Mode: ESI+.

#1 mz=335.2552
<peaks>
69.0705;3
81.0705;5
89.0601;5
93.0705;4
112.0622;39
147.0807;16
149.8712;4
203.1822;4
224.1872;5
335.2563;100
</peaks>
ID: The ion is C19H36NaO3+. This ion alone may not settle the call. Retention 4.7 min.

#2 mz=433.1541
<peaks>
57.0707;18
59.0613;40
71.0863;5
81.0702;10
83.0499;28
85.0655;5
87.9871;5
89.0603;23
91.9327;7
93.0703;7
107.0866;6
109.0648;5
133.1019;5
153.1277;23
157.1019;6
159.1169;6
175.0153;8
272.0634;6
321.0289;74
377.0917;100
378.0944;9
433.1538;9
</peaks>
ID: Precursor loses C4H8 to 377.0917. Fragments with one fitting formula: 157.1019 C12H13+, 107.0866 C8H11+, 93.0703 C7H9+, 89.0603 C4H9O2+, 81.0702 C6H9+, 71.0863 C5H11+, 59.0613 C2H7N2+, 57.0707 C4H9+. Possible markers: 89.0603 (polyethylene glycol unit). Ranked ion formulas (unconfirmed): C20H25N4O5S+ (score 0.16, explains 90%). Retention 4.7 min.

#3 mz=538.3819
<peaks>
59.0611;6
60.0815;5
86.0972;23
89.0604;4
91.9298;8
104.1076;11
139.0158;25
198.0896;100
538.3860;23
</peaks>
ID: Fragments with one fitting formula: 104.1076 C5H14NO+, 86.0972 C5H12N+, 59.0611 C2H7N2+. Retention 4.9 min.

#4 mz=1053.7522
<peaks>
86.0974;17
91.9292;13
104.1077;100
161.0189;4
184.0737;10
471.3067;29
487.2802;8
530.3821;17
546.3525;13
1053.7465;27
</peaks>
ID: Fragments with one fitting formula: 104.1077 C5H14NO+, 86.0974 C5H12N+. Possible markers: 104.1077 (choline). Retention 5.0 min.

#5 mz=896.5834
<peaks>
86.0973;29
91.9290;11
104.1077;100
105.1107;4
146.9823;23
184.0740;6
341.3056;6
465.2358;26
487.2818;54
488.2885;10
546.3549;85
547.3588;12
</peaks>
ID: Fragments with one fitting formula: 104.1077 C5H14NO+, 86.0973 C5H12N+. Possible markers: 104.1077 (choline). Retention 5.0 min.

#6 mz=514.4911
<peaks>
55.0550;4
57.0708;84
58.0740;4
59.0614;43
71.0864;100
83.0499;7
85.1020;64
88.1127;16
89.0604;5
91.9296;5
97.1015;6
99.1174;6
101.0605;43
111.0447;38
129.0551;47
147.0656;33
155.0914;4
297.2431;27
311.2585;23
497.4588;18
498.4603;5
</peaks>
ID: Fragments with one fitting formula: 99.1174 C7H15+, 97.1015 C7H13+, 88.1127 C5H14N+, 85.1020 C6H13+, 71.0864 C5H11+, 59.0614 C2H7N2+, 57.0708 C4H9+. Retention 5.0 min.

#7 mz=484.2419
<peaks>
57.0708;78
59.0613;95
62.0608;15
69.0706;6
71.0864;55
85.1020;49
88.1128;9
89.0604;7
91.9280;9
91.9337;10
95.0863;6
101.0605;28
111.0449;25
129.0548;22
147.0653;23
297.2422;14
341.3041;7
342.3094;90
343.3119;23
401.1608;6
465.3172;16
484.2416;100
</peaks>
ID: Fragments with one fitting formula: 95.0863 C7H11+, 89.0604 C4H9O2+, 88.1128 C5H14N+, 85.1020 C6H13+, 71.0864 C5H11+, 69.0706 C5H9+, 62.0608 C2H8NO+, 59.0613 C2H7N2+, 57.0708 C4H9+. Retention 5.1 min.

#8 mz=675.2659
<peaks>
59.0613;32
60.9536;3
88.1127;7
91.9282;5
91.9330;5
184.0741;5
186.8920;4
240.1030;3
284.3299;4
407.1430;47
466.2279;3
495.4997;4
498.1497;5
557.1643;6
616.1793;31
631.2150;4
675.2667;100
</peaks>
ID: Ion formula probably C33H50KO8P2+. This ion alone may not settle the call. Retention 5.2 min.

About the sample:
Sample origin: Homo sapiens
MS platform: Q-Exactive
Preparation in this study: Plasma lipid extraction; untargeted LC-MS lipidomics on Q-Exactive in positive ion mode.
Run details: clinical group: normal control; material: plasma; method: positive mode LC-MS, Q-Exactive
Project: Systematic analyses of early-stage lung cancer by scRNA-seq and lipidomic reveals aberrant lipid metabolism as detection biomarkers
